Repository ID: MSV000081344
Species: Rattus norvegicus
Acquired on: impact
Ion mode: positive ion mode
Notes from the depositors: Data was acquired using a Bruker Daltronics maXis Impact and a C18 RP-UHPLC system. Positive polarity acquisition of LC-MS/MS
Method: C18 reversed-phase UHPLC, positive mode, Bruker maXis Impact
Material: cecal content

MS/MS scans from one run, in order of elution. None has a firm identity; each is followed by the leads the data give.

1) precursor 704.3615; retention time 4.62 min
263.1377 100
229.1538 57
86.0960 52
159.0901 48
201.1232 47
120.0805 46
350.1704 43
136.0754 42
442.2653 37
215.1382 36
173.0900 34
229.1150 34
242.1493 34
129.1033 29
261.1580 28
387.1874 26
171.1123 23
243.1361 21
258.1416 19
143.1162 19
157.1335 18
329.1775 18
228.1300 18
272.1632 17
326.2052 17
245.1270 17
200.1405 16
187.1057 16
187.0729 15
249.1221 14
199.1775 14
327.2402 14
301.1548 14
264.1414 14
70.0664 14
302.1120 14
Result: Small ions: 159.0901 C10H11N2+, 157.1335 C8H17N2O+, 136.0754 C8H10NO+, 120.0805 C8H10N+, 86.0960 C5H12N+. Often a marker: 159.0901 (tryptophan immonium), 136.0754 (tyrosine immonium), 120.0805 (phenylalanine immonium); isomers are possible.

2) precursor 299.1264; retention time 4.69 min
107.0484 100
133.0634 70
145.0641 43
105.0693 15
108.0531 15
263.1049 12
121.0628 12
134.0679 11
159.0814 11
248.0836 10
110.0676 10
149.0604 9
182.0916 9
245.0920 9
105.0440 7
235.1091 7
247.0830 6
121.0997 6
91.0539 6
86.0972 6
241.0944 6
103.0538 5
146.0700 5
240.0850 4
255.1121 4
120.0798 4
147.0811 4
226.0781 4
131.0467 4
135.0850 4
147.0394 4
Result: [M+H]+ of C18H18O4; probably Enterolactone, O=C1OCC(Cc2cccc(O)c2)C1Cc1cccc(O)c1 or a near isomer. Likely class: Furanoid lignans.
Fragment ions: 91.0539 C7H7+; 103.0538 C8H7+; 105.0693 C8H9+; 107.0484 C7H7O+; 121.0997 C9H13+; 133.0634 C9H9O+; 145.0641 C10H9O+; 248.0836 C17H12O2+•; 263.1049 C18H15O2+ (2 H2O lost)
Structure candidates for C18H18O4 [M+H]+, most likely first: Enterolactone, O=C1OCC(Cc2cccc(O)c2)C1Cc1cccc(O)c1: 0.43; something else: 0.57

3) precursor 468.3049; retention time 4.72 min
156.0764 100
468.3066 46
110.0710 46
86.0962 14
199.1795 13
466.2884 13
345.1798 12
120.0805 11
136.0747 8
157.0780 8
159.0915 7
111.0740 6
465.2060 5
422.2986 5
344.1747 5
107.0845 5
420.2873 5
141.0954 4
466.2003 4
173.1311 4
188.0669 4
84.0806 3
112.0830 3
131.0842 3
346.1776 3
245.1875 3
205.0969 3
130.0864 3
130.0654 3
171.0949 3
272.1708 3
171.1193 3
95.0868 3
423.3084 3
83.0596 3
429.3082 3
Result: Likely formula C24H41N3O6 ([M+H]+, ion C24H42N3O6+). This scan alone may not settle the call.
Fragment ions: 86.0962 C5H12N+; 107.0845 C8H11+; 110.0710 C5H8N3+; 120.0805 C8H10N+; 136.0747 C8H10NO+; 156.0764 C6H10N3O2+; 159.0915 C10H11N2+; 199.1795 C11H23N2O+; 422.2986 C23H40N3O4+ (CH2O2 lost); 468.3066 C24H42N3O6+ precursor
Structure candidates for C24H41N3O6 [M+H]+, most likely first: CCCCCCCCC1OOC(CCCCCCCC(=O)NC(Cc2cnc[nH]2)C(=O)O)O1 (in silico): 0.14; something else: 0.86

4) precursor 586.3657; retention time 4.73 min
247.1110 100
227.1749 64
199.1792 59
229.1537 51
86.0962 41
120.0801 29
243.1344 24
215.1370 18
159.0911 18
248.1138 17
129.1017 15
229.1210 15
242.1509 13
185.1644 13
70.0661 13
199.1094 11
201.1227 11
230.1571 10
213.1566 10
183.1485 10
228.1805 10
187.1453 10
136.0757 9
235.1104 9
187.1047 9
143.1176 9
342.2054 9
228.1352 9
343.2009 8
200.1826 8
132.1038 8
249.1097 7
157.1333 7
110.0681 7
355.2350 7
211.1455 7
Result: Small ions: 159.0911 C10H11N2+, 157.1333 C8H17N2O+, 143.1176 C7H15N2O+, 136.0757 C8H10NO+, 120.0801 C8H10N+, 86.0962 C5H12N+. Often a marker: 159.0911 (tryptophan immonium), 120.0801 (phenylalanine immonium), 86.0962 (leucine or isoleucine immonium); isomers are possible.

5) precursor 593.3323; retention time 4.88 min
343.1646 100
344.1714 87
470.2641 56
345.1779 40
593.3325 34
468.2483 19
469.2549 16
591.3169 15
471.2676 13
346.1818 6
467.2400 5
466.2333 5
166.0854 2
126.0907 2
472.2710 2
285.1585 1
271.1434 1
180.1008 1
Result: Likely formula C33H44N4O6 ([M+H]+, ion C33H45N4O6+). Likely class: Tetrapyrroles and derivatives.
Fragment ions: 343.1646 C19H23N2O4+; 344.1714 C19H24N2O4+•; 345.1779 C19H25N2O4+; 467.2400 C28H35O6+; 469.2549 C28H37O6+; 593.3325 C33H45N4O6+ precursor
Structure candidates for C33H44N4O6 [M+H]+, most likely first: CCC1=C(C)C(=O)NC1CC1=NC(=Cc2[nH]c(CC3NC(=O)C(CC)C3C)c(C)c2CCC(=O)O)C(CCC(=O)O)=C1C (in silico): 0.12; CCC=C(C)C(Cc1[nH]c(C=C2N=C(CC3NC(=O)C(C)=C3CC)C(C)=C2CCC(=O)O)c(CCC(=O)O)c1C)NC=O: 0.04; something else: 0.84

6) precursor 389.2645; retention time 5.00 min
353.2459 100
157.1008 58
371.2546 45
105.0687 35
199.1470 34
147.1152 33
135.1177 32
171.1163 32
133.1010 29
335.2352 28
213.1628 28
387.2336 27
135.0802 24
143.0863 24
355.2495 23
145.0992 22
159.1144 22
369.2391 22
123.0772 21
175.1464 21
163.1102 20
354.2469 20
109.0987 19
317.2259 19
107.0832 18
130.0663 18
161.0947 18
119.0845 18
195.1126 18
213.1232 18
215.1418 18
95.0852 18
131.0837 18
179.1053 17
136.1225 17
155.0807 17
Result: Tentative composition C22H38NaO4+.
Fragment ions: 95.0852 C7H11+; 105.0687 C8H9+; 119.0845 C9H11+; 123.0772 C6H12NaO+; 133.1010 C10H13+; 135.0802 C9H11O+; 147.1152 C11H15+; 157.1008 C12H13+; 161.0947 C11H13O+; 163.1102 C11H15O+; 171.1163 C13H15+; 175.1464 C13H19+; 179.1053 C11H15O2+; 199.1470 C15H19+; 213.1232 C13H18NaO+; 213.1628 C16H21+; 371.2546 C22H36NaO3+ (H2O lost)

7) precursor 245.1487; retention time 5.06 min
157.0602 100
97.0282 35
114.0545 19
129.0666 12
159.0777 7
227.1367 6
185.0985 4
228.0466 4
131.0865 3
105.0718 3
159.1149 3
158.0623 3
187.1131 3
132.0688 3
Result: Likely formula C11H20N2O4 ([M+H]+, ion C11H21N2O4+).
Fragment ions: 97.0282 C5H5O2+; 114.0545 C5H8NO2+; 157.0602 C6H9N2O3+ (C5H12O lost); 227.1367 C11H19N2O3+ (H2O lost)

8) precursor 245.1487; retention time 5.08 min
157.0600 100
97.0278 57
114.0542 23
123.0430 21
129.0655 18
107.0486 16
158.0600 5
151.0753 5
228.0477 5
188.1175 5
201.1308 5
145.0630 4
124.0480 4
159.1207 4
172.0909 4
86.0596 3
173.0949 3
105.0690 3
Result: Likely formula C11H20N2O4 ([M+H]+, ion C11H21N2O4+).
Fragment ions: 97.0278 C5H5O2+; 107.0486 C7H7O+; 114.0542 C5H8NO2+; 123.0430 C7H7O2+; 129.0655 C5H9N2O2+; 151.0753 C9H11O2+ (C2H10N2O2 lost); 157.0600 C6H9N2O3+ (C5H12O lost)

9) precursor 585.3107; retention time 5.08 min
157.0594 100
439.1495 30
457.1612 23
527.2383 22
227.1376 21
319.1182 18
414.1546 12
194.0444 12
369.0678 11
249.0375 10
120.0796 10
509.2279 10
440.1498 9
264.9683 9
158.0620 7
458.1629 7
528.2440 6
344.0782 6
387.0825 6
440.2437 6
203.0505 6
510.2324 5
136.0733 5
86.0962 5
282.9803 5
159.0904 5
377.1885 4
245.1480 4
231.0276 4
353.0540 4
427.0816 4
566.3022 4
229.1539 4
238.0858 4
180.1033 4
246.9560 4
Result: Small ions: 157.0594 C6H9N2O3+, 120.0796 C8H10N+.

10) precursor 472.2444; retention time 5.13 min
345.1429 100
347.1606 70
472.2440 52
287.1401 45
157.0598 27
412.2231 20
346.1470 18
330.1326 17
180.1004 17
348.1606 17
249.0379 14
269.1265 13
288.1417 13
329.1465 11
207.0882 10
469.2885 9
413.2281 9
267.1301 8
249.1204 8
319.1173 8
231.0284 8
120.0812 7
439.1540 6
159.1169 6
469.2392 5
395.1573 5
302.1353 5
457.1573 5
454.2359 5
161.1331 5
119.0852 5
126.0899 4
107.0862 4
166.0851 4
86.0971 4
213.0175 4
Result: Likely formula C25H33N3O6 ([M+H]+, ion C25H34N3O6+). This scan alone may not settle the call.
Fragment ions: 119.0852 C9H11+; 120.0812 C8H10N+; 126.0899 C7H12NO+; 157.0598 C6H9N2O3+; 159.1169 C12H15+; 166.0851 C9H12NO2+; 180.1004 C10H14NO2+; 231.0284 C12H7O5+; 249.0379 C12H9O6+; 269.1265 C16H17N2O2+; 302.1353 C17H20NO4+; 319.1173 C17H19O6+; 329.1465 C18H21N2O4+; 330.1326 C18H20NO5+; 345.1429 C18H21N2O5+; 395.1573 C22H23N2O5+ (C3H11NO lost); 472.2440 C25H34N3O6+ precursor

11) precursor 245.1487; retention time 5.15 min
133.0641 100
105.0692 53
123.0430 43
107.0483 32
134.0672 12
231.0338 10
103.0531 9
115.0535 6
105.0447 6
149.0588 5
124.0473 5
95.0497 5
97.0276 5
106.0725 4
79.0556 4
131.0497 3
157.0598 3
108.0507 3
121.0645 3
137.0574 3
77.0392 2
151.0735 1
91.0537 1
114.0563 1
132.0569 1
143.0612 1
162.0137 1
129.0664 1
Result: Ion formula C11H21N2O4+; adduct and structure open. This scan alone may not settle the call.
Fragment ions: 95.0497 C6H7O+; 97.0276 C5H5O2+; 103.0531 C8H7+; 105.0447 C6H5N2+; 105.0692 C8H9+; 107.0483 C7H7O+; 115.0535 C9H7+; 123.0430 C7H7O2+; 133.0641 C9H9O+; 149.0588 C9H9O2+ (C2H12N2O2 lost)

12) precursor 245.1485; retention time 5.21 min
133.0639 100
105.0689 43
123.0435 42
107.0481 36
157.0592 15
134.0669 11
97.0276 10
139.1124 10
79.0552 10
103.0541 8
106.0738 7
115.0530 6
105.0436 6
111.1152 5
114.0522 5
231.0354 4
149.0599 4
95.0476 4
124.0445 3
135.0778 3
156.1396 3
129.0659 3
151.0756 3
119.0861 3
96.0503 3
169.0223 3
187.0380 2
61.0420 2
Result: Likely formula C11H20N2O4 ([M+H]+, ion C11H21N2O4+). Likely class: Carboxylic acids and derivatives. This scan alone may not settle the call.
Fragment ions: 97.0276 C5H5O2+; 103.0541 C8H7+; 105.0436 C6H5N2+; 105.0689 C8H9+; 107.0481 C7H7O+; 115.0530 C9H7+; 123.0435 C7H7O2+; 133.0639 C9H9O+; 149.0599 C9H9O2+ (C2H12N2O2 lost); 157.0592 C6H9N2O3+ (C5H12O lost)
Structure candidates for C11H20N2O4 [M+H]+, most likely first: 2-(carbamoylcarbamoyl)-2-ethyl-3-methylhexanoic acid, CCCC(C)C(CC)(C(=O)O)C(=O)NC(N)=O: 0.41; something else: 0.59

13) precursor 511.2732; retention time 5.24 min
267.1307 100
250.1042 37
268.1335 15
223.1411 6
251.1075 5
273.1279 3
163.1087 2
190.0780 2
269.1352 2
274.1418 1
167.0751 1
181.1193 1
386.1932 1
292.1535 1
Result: Tentative composition C22H40N4NaO8+.
Fragment ions: 223.1411 C10H20N2NaO2+; 250.1042 C11H17NNaO4+; 267.1307 C11H20N2NaO4+

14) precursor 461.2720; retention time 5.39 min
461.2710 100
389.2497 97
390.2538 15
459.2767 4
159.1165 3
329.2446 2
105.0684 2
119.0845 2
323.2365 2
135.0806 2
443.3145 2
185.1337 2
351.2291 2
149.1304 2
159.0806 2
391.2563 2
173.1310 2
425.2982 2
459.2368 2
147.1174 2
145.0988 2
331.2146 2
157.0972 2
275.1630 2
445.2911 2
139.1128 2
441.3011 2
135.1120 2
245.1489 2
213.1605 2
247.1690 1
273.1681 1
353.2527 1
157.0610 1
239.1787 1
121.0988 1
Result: Likely formula C21H42O9 ([M+Na]+, ion C21H42NaO9+).
Structure candidates for C21H42O9 [M+Na]+, most likely first: CC(O)COC(C)COC(C)COC(C)COC(C)COC(C)COCCC(=O)O: 0.24; CC(O)COC(C)COC(C)COC(C)COC(C)COC(C)COC(C)C(=O)O (in silico): 0.11; something else: 0.65

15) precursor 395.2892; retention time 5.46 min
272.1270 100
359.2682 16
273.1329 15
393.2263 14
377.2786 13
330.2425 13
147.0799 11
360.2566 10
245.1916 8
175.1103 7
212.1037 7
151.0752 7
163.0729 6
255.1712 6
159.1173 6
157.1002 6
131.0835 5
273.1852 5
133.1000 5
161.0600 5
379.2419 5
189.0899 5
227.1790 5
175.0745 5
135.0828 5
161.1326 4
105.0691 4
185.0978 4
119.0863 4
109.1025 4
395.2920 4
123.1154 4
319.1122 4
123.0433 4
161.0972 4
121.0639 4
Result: Tentative composition C22H39N2O4+. The call may need more than this one scan. Some main peaks are unassigned, so the spectrum may be mixed.

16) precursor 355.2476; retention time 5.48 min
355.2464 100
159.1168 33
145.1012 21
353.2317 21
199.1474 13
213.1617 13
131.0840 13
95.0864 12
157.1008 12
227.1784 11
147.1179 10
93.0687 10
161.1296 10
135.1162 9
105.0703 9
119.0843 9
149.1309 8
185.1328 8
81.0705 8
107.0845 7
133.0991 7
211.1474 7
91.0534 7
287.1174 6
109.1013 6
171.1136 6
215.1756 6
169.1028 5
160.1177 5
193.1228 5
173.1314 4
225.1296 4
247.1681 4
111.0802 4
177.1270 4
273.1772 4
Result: Tentative composition C20H35O5+. This scan alone may not settle the call.
Fragment ions: 81.0705 C6H9+; 91.0534 C7H7+; 93.0687 C7H9+; 105.0703 C8H9+; 107.0845 C8H11+; 109.1013 C8H13+; 111.0802 C7H11O+; 119.0843 C9H11+; 131.0840 C10H11+; 135.1162 C10H15+; 145.1012 C11H13+; 149.1309 C11H17+; 157.1008 C12H13+; 159.1168 C12H15+; 173.1314 C13H17+; 177.1270 C12H17O+; 185.1328 C14H17+; 227.1784 C17H23+; 355.2464 C20H35O5+ precursor
